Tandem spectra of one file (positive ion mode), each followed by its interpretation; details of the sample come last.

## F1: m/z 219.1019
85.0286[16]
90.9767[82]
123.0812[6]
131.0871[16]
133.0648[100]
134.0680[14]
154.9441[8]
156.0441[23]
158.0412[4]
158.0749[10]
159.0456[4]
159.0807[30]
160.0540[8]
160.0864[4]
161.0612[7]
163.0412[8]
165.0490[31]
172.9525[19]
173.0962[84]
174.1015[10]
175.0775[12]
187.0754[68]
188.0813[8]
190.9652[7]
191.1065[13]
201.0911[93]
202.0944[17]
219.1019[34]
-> Likely formula C13H14O3 ([M+H]+, ion C13H15O3+). RT = 3.4 min.
Peak assignments: m/z 219.1019 C13H15O3+ (precursor); m/z 201.0911 C13H13O2+ (H2O lost); m/z 191.1065 C12H15O2+ (CO lost); m/z 187.0754 C12H11O2+ (CH4O lost); m/z 173.0962 C12H13O+ (CH2O2 lost); m/z 159.0807 C11H11O+ (C2H4O2 lost); m/z 133.0648 C9H9O+ (C4H6O2 lost); m/z 123.0812 C8H11O+ (C5H4O2 lost); m/z 85.0286 C4H5O2+

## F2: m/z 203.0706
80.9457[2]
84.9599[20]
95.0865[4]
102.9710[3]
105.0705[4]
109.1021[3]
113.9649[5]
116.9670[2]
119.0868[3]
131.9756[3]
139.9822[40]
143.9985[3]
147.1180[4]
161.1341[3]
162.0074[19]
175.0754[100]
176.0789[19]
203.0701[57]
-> Best ion formula, uncertain: C12H11O3+. RT = 3.4 min.
Peak assignments: m/z 203.0701 C12H11O3+ (precursor); m/z 175.0754 C11H11O2+ (CO lost); m/z 105.0705 C8H9+ (C4H2O3 lost)

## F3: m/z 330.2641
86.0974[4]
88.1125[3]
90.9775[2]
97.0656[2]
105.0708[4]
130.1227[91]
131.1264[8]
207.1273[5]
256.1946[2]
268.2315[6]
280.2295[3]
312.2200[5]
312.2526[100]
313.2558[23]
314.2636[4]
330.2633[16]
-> Ion formula C18H36NO4+; adduct and structure open. A better scan would help confirm this. RT = 3.5 min.
Peak assignments: m/z 330.2633 C18H36NO4+ (precursor); m/z 312.2526 C18H34NO3+ (H2O lost); m/z 130.1227 C7H16NO+; m/z 86.0974 C5H12N+

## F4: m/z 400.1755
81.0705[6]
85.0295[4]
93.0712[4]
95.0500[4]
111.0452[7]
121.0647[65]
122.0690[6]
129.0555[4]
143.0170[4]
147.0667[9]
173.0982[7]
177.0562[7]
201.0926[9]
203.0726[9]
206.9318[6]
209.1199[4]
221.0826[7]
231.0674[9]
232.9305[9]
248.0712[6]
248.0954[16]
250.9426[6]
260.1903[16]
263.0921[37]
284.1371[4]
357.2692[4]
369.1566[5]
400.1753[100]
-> By mass alone: 147.0667 C7H7N4+, 129.0555 C6H9O3+, 121.0647 C8H9O+, 81.0705 C6H9+. RT = 3.5 min

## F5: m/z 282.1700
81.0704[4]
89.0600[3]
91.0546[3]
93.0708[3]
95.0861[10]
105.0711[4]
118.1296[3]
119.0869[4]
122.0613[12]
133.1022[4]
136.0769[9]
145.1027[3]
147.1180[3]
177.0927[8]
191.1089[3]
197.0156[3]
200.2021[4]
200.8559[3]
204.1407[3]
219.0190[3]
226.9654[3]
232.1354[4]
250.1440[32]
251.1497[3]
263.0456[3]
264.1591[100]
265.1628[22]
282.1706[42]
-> Likely formula C15H23NO4 ([M+H]+, ion C15H24NO4+). RT = 3.7 min.
Peak assignments: m/z 282.1706 C15H24NO4+ (precursor); m/z 264.1591 C15H22NO3+ (H2O lost); m/z 250.1440 C14H20NO3+ (CH4O lost); m/z 95.0861 C7H11+

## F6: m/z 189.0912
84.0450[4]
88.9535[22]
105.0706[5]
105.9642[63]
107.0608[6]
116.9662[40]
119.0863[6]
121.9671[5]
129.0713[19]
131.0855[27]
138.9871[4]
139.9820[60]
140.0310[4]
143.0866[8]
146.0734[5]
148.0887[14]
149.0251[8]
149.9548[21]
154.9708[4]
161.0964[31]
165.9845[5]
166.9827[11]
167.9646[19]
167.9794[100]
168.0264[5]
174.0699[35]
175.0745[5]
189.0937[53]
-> Losses from the precursor: CO to 161.0964. By mass alone: 131.0855 C10H11+, 119.0863 C9H11+. RT = 3.7 min

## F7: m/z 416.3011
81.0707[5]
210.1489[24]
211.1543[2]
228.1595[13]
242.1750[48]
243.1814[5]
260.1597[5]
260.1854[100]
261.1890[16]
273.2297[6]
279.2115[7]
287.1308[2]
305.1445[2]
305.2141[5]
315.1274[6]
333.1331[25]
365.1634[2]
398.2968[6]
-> Tentative formulas, best first: C22H42NO6+, score 0.40. RT = 3.7 min

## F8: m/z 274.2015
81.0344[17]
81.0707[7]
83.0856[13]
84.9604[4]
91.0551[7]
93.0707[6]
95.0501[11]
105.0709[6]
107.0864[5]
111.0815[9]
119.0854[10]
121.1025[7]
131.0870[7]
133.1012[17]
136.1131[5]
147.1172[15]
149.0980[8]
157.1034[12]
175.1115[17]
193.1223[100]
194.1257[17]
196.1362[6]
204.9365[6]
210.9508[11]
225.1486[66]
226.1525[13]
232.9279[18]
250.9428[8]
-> Best ion formula, uncertain: C14H28NO4+. Another ion of the same compound would help confirm this. RT = 3.8 min.
Peak assignments: m/z 225.1486 C13H21O3+ (CH7NO lost); m/z 193.1223 C12H17O2+ (C2H11NO2 lost); m/z 175.1115 C12H15O+ (C2H13NO3 lost); m/z 147.1172 C11H15+; m/z 133.1012 C10H13+; m/z 119.0854 C9H11+; m/z 111.0815 C7H11O+; m/z 107.0864 C8H11+; m/z 105.0709 C8H9+; m/z 95.0501 C6H7O+; m/z 93.0707 C7H9+; m/z 91.0551 C7H7+; m/z 83.0856 C6H11+; m/z 81.0707 C6H9+; m/z 81.0344 C5H5O+

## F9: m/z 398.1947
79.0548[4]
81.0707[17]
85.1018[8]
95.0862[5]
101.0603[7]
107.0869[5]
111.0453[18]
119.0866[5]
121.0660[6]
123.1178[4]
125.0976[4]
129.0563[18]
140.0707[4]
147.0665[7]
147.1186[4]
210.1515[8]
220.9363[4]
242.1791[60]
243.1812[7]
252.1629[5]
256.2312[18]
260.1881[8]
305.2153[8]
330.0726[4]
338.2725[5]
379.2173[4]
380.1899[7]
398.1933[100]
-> By mass alone: 147.0665 C7H7N4+, 140.0707 C7H10NO2+, 101.0603 C5H9O2+, 95.0862 C7H11+, 85.1018 C6H13+, 81.0707 C6H9+, 79.0548 C6H7+. RT = 4.0 min

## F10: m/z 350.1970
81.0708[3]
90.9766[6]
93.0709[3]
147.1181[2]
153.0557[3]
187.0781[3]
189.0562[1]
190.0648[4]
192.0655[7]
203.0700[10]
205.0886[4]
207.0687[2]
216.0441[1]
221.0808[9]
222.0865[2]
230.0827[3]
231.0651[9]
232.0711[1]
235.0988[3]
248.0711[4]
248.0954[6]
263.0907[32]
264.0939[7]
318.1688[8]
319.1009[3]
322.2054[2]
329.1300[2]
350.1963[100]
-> Tentative formulas, best first: C19H28NO5+, score 0.59. Under C19H28NO5+: peaks explained: 318.1688 C18H24NO4+, 263.0907 C14H15O5+, 221.0808 C12H13O4+, 203.0700 C12H11O3+, 192.0655 C10H10NO3+, 190.0648 C14H8N+, 93.0709 C7H9+, 81.0708 C6H9+. RT = 4.2 min

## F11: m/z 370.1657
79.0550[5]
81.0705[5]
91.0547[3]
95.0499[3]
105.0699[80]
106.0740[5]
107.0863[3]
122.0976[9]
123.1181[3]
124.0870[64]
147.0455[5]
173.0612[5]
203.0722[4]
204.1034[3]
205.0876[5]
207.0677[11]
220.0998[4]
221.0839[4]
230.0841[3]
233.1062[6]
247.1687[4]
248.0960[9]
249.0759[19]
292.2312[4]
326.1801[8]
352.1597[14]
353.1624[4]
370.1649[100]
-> Best ion formula, uncertain: C21H24NO5+. A better scan would help confirm this. RT = 4.2 min.
Peak assignments: m/z 370.1649 C21H24NO5+ (precursor); m/z 249.0759 C13H13O5+; m/z 207.0677 C14H9NO+•; m/z 105.0699 C8H9+; m/z 81.0705 C6H9+; m/z 79.0550 C6H7+

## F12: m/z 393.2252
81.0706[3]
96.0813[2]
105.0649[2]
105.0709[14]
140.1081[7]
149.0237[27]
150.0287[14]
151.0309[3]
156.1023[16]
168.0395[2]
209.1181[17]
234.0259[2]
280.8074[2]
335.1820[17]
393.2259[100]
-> Best ion formula, uncertain: C22H33O6+. A better scan would help confirm this. RT = 4.3 min

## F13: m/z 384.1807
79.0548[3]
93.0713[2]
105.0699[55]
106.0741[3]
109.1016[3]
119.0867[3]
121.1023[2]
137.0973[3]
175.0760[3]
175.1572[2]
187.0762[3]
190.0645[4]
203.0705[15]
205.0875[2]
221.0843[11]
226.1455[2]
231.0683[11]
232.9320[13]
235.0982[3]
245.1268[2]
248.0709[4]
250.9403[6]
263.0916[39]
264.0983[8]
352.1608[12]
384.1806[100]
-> Best ion formula, uncertain: C22H26NO5+. RT = 4.3 min.
Peak assignments: m/z 384.1806 C22H26NO5+ (precursor); m/z 264.0983 C14H16O5+•; m/z 263.0916 C14H15O5+; m/z 221.0843 C15H11NO+•; m/z 203.0705 C12H11O3+; m/z 190.0645 C14H8N+; m/z 187.0762 C12H11O2+; m/z 175.0760 C11H11O2+; m/z 109.1016 C8H13+; m/z 105.0699 C8H9+; m/z 79.0548 C6H7+

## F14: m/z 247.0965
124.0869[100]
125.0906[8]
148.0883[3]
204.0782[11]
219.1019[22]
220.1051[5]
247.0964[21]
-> Losses from the precursor: CO to 219.1019. By mass alone: 124.0869 C6H10N3+. RT = 4.3 min

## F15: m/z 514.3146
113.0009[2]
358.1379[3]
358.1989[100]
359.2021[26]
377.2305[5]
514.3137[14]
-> Best ion formula, uncertain: C28H45NNaO6+. Another ion of the same compound would help confirm this. RT = 4.5 min.
Peak assignments: m/z 514.3137 C28H45NNaO6+ (precursor); m/z 377.2305 C20H34NaO5+; m/z 358.1989 C19H29NNaO4+

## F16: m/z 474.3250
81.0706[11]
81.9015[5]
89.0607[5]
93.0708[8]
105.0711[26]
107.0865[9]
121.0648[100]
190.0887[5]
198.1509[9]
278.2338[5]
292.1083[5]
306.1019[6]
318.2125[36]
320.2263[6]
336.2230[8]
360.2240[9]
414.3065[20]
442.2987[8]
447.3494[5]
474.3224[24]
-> By mass alone: 121.0648 C8H9O+, 81.0706 C6H9+. RT = 4.5 min

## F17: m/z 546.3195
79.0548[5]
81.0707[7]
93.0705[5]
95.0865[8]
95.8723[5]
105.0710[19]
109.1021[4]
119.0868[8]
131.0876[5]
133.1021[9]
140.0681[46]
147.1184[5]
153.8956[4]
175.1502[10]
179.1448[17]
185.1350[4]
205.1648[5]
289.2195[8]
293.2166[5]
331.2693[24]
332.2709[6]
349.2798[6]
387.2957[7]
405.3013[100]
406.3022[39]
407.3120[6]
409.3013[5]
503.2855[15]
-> Ion formula C27H49NO8P+; adduct and structure open. A better scan would help confirm this. RT = 4.6 min

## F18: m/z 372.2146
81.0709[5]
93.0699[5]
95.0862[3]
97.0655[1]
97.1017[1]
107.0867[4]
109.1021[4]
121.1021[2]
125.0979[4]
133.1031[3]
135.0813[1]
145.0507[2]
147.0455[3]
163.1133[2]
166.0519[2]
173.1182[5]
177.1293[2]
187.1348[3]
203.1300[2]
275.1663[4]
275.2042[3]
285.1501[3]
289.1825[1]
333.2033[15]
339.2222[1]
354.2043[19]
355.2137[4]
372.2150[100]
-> Likely formula C20H31NO4 ([M+Na]+, ion C20H31NNaO4+). Another ion of the same compound would help confirm this. RT = 4.8 min.
Peak assignments: m/z 372.2150 C20H31NNaO4+ (precursor); m/z 355.2137 C20H30NNaO3+•; m/z 354.2043 C20H29NNaO3+ (H2O lost); m/z 333.2033 C18H30NaO4+ (C2HN lost); m/z 187.1348 C13H17N+•; m/z 173.1182 C9H17O3+; m/z 135.0813 C9H11O+; m/z 121.1021 C9H13+; m/z 109.1021 C8H13+; m/z 97.1017 C7H13+; m/z 97.0655 C6H9O+; m/z 95.0862 C7H11+; m/z 93.0699 C7H9+; m/z 81.0709 C6H9+

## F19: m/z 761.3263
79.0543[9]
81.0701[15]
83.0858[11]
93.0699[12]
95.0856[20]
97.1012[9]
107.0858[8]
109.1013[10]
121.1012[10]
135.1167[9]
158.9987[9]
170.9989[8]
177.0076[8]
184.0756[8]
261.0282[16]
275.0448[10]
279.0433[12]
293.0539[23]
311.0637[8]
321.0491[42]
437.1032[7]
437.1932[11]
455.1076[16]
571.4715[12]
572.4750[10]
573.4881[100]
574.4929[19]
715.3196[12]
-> Losses from the precursor: CH2O2 to 715.3196. By mass alone: 135.1167 C10H15+, 121.1012 C9H13+, 109.1013 C8H13+, 107.0858 C8H11+, 97.1012 C7H13+, 95.0856 C7H11+, 93.0699 C7H9+, 83.0858 C6H11+, 81.0701 C6H9+, 79.0543 C6H7+. RT = 4.9 min

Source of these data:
Organism: Zea mays with Bacillus subtilis
Acquired on: Q-Exactive
Preparation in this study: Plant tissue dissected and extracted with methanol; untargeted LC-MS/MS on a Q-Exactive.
Treatment: Bacillus subtilis inoculation
Extract: methanol
Material: corn plant tissue
Title: Corn-Bacillus Interaction V
